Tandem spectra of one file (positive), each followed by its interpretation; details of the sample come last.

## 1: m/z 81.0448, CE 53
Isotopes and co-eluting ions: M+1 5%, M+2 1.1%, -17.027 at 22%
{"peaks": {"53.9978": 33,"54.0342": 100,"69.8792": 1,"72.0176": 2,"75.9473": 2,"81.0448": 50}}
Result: Tentative composition C4H5N2+. (p = 0.68). Eluted at 18.0 min.
Fragment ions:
  54.0342: C3H4N+ (HCN lost)
  81.0448: C4H5N2+ (precursor)
Possible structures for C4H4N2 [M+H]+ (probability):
  Pyrimidine, c1cncnc1 25%
  Pyrazine, c1cnccn1 9%
  Pyridazine, c1ccnnc1 4%
  not listed 62%

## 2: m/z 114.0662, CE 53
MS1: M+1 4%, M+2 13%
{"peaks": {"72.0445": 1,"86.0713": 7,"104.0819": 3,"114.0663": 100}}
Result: [M+H]+ of C4H7N3O, probably Creatinine, CN1CC(=O)NC1=N. (p = 0.71). Eluted at 18.0 min.
Fragment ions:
  72.0445: C3H6NO+ (CH2N2 lost)
  86.0713: C3H8N3+ (CO lost)
  114.0663: C4H8N3O+ (precursor)
Possible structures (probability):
  Creatinine, CN1CC(=O)NC1=N as [M+H]+ 71%
  Creatine, CN(CC(=O)O)C(=N)N as [M+H-H2O]+ 5%
  not listed 24%

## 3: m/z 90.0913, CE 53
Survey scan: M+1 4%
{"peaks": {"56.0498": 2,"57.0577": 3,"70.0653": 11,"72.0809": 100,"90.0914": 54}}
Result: [M+H]+ of C4H11NO, probably Dimethylethanolamine, CN(C)CCO. Likely class: Organonitrogen compounds. (p = 0.77). Eluted at 18.0 min.
Fragment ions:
  72.0809: C4H10N+ (H2O lost)
  90.0914: C4H12NO+ (precursor)
Possible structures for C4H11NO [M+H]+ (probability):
  Dimethylethanolamine, CN(C)CCO 77%
  not listed 23%

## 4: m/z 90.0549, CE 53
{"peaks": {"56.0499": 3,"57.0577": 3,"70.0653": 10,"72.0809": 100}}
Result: Composition C3H8NO2+; not identified further. Some main peaks are unassigned, so the spectrum may be mixed. The spectrum may be mixed. Eluted at 18.0 min.

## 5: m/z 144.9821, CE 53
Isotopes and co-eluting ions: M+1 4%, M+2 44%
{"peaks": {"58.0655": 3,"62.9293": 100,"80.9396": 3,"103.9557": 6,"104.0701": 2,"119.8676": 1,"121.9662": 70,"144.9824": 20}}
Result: Reads as inorganic or metal-containing ion. (p = 0.80). Eluted at 18.0 min.

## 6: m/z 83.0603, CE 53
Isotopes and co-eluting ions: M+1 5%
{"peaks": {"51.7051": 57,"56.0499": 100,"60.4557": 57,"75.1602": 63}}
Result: Composition C4H7N2+; not identified further. This scan alone may not settle the call. Some main peaks are unassigned, so the spectrum may be mixed. Eluted at 18.1 min.

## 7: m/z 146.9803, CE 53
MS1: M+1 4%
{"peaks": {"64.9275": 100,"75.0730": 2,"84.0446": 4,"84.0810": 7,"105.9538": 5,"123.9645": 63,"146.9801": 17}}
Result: Reads as inorganic or metal-containing ion. (p = 0.80). Eluted at 18.1 min.

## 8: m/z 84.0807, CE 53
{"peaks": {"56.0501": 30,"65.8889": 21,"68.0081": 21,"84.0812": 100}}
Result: Likely formula C5H9N ([M+H]+, ion C5H10N+). The spectrum may be mixed. Eluted at 18.1 min.

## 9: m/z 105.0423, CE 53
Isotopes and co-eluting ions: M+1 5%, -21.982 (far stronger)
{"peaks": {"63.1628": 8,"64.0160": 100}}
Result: Composition C4H6N2Na+; not identified further. This ion alone may not settle the call. (p = 0.98). Eluted at 18.1 min.
Fragment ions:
  64.0160: C2H3NNa+ (C2H3N lost)

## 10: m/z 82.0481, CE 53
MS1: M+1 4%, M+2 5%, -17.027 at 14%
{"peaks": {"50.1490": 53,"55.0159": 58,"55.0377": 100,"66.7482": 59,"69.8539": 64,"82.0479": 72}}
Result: Composition C4H5N2+; not identified further. What was isolated is the M+1 isotope of that ion. Eluted at 18.2 min.

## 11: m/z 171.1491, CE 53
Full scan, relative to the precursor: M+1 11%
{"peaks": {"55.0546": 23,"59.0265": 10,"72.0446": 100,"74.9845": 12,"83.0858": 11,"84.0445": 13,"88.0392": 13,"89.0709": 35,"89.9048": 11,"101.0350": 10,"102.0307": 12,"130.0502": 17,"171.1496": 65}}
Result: [M+H]+ of C9H18N2O; best candidate, uncertain: 3-Cyclohexyl-1,1-dimethylurea, CN(C)C(=O)NC1CCCCC1. (p = 0.58). Eluted at 18.2 min.
Fragment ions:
  55.0546: C4H7+ (C5H12N2O lost)
  72.0446: C3H6NO+ (C6H13N lost)
  83.0858: C6H11+ (C3H8N2O lost)
  84.0445: C4H6NO+ (C5H13N lost)
  89.0709: C3H9N2O+ (C6H10 lost)
  171.1496: C9H19N2O+ (precursor)
Possible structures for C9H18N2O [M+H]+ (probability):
  3-Cyclohexyl-1,1-dimethylurea, CN(C)C(=O)NC1CCCCC1 58%
  N,N,4,4,6-pentamethyl-5,6-dihydro-1,3-oxazin-2-amine, CC1CC(C)(C)N=C(N(C)C)O1 10%
  not listed 32%

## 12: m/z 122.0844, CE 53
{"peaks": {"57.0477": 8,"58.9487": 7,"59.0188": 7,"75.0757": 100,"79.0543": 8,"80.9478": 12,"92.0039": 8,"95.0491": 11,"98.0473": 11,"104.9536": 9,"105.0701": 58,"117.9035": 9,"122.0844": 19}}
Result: Unassigned. The spectrum may be mixed. Eluted at 18.2 min.

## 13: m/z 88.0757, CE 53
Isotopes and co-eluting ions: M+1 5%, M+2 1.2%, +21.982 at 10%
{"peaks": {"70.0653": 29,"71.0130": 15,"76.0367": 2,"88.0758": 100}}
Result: Likely formula C4H9NO ([M+H]+, ion C4H10NO+). (p = 0.74). Eluted at 18.2 min.
Fragment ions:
  70.0653: C4H8N+ (H2O lost)
  88.0758: C4H10NO+ (precursor)
Possible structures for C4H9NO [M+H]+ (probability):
  2-(1-Aziridinyl)ethanol, OCCN1CC1 25%
  3-aminobut-3-en-2-ol, C=C(N)C(C)O 5%
  (1-methylaziridin-2-yl)methanol, CN1CC1CO 3%
  not listed 67%

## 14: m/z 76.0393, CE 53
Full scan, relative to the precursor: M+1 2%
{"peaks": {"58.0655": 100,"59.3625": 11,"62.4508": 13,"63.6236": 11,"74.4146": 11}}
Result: Composition C2H6NO2+; not identified further. This scan alone may not settle the call. Some main peaks are unassigned, so the spectrum may be mixed. Eluted at 18.2 min.

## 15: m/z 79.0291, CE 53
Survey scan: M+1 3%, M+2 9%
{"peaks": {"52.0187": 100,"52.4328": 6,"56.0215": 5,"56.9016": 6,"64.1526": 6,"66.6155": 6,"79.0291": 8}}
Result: Likely formula C4H2N2 ([M+H]+, ion C4H3N2+). (p = 0.81). Eluted at 18.2 min.
Fragment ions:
  52.0187: C3H2N+ (HCN lost)
  79.0291: C4H3N2+ (precursor)
Possible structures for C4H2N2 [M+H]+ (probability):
  fumaronitrile, N#CC=CC#N 9%
  2,6-diazabicyclo[2.2.0]hexa-1(6),2,4-triene, c1nc2ncc1-2 3%
  not listed 88%

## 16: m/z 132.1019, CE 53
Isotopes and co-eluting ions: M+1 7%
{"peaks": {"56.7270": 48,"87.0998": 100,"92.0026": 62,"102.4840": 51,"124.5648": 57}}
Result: Composition C6H14NO2+; not identified further. This scan alone may not settle the call. Some main peaks are unassigned, so the spectrum may be mixed. Eluted at 18.2 min.

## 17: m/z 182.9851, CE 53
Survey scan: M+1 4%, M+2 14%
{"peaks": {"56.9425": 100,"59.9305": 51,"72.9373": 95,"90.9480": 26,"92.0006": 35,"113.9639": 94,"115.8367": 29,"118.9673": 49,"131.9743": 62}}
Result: Reads as inorganic or metal-containing ion. (p = 0.80). Eluted at 18.3 min.

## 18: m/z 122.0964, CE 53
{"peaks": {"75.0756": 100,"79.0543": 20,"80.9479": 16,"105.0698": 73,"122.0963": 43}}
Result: Composition C8H12N+; not identified further. The spectrum may be mixed. Eluted at 18.3 min.

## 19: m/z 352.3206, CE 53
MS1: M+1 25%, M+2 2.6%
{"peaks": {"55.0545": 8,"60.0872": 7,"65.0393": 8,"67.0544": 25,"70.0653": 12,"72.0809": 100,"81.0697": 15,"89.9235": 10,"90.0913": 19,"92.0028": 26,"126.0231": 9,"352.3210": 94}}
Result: Tentatively 2-(dimethylamino)ethyl (9Z,12Z)-octadeca-9,12-dienoate, CCCCCC=CCC=CCCCCCCCC(=O)OCCN(C)C or a related isomer (C22H41NO2, [M+H]+). Likely class: Fatty Acyls. (p = 0.52). Eluted at 18.3 min.
Fragment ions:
  55.0545: C4H7+
  65.0393: C5H5+
  67.0544: C5H7+
  70.0653: C4H8N+
  72.0809: C4H10N+
  81.0697: C6H9+
  90.0913: C4H12NO+
  352.3210: C22H42NO2+ (precursor)
Possible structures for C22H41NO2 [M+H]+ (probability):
  2-(dimethylamino)ethyl (9Z,12Z)-octadeca-9,12-dienoate, CCCCCC=CCC=CCCCCCCCC(=O)OCCN(C)C 52%
  N-(1-hydroxybutan-2-yl)octadeca-9,12-dienamide, CCCCCC=CCC=CCCCCCCCC(=O)NC(CC)CO 5%
  not listed 43%

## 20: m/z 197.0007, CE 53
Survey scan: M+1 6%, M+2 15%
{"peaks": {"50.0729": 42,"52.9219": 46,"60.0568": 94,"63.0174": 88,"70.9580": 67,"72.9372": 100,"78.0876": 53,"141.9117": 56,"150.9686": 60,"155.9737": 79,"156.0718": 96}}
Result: Reads as inorganic or metal-containing ion. This scan alone may not settle the call. (p = 0.78). Eluted at 18.3 min.

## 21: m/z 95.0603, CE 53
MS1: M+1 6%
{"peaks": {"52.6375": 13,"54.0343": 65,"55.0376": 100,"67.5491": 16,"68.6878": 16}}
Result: Composition C5H7N2+; not identified further. Some main peaks are unassigned, so the spectrum may be mixed. Eluted at 18.3 min.

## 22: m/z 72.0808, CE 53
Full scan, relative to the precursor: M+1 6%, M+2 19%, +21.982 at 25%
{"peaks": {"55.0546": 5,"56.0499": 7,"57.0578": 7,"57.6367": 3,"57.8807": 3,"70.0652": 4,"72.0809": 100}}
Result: Composition C4H10N+; not identified further. Possibly formed in the source. (p = 1.00). Eluted at 18.3 min.
Fragment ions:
  55.0546: C4H7+ (NH3 lost)
  56.0499: C3H6N+ (CH4 lost)
  72.0809: C4H10N+ (precursor)

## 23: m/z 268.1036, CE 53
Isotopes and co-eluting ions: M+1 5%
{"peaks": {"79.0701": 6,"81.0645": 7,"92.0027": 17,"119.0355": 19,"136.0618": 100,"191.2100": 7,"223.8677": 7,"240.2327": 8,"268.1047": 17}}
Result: Tentatively Adenosine, Nc1ncnc2c1ncn2C1OC(CO)C(O)C1O or a related isomer (C10H13N5O4, [M+H]+). (p = 0.65). Eluted at 18.3 min.
Fragment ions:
  119.0355: C5H3N4+ (C5H11NO4 lost)
  136.0618: C5H6N5+ (C5H8O4 lost)
  268.1047: C10H14N5O4+ (precursor)
Possible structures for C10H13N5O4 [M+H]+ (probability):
  Adenosine, Nc1ncnc2c1ncn2C1OC(CO)C(O)C1O 45%
  not listed 55%

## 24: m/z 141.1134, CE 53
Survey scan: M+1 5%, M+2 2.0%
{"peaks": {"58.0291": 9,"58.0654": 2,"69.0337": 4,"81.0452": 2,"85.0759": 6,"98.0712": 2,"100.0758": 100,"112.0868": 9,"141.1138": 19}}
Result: Composition C6H13N4+; not identified further. Eluted at 18.4 min.

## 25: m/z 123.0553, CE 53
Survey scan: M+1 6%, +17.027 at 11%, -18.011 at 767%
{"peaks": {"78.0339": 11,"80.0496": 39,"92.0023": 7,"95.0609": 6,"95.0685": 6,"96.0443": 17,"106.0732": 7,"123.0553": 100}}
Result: [M+H]+ of C6H6N2O; best candidate, uncertain: Nicotinamide, NC(=O)c1cccnc1. Likely class: Pyridines and derivatives. (p = 0.62). Eluted at 18.4 min.
Fragment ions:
  78.0339: C5H4N+ (CH3NO lost)
  80.0496: C5H6N+ (HNCO lost)
  95.0609: C5H7N2+ (CO lost)
  96.0443: C5H6NO+ (HCN lost)
  123.0553: C6H7N2O+ (precursor)
Possible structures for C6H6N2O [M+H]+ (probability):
  Nicotinamide, NC(=O)c1cccnc1 62%
  not listed 38%

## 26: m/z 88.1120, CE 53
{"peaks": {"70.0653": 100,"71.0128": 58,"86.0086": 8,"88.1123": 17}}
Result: Tentative composition C5H14N+. The spectrum may be mixed. Eluted at 18.4 min.

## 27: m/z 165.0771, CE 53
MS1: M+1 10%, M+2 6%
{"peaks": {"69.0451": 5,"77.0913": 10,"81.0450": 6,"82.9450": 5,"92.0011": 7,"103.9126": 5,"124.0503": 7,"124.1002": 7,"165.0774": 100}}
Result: Composition C7H9N4O+; not identified further. This scan alone may not settle the call. Eluted at 18.4 min.

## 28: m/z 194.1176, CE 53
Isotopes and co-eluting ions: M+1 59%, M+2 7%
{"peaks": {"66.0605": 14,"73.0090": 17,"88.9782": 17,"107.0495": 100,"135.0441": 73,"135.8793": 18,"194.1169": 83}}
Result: Losses from the precursor: C3H9N to 135.0441. Eluted at 18.4 min.

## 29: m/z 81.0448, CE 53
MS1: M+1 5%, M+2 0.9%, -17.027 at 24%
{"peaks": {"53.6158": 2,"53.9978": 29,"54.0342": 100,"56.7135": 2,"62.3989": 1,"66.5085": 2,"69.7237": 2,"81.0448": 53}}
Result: Likely formula C4H4N2 ([M+H]+, ion C4H5N2+). (p = 0.88). Eluted at 18.4 min.
Fragment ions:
  54.0342: C3H4N+ (HCN lost)
  81.0448: C4H5N2+ (precursor)
Possible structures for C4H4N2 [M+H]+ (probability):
  Pyrimidine, c1cncnc1 29%
  Pyridazine, c1ccnnc1 7%
  Pyrazine, c1cnccn1 7%
  not listed 57%

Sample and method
Instrument: Thermo Q Exactive Orbitrap
Sample metadata: run type: blank
Dataset: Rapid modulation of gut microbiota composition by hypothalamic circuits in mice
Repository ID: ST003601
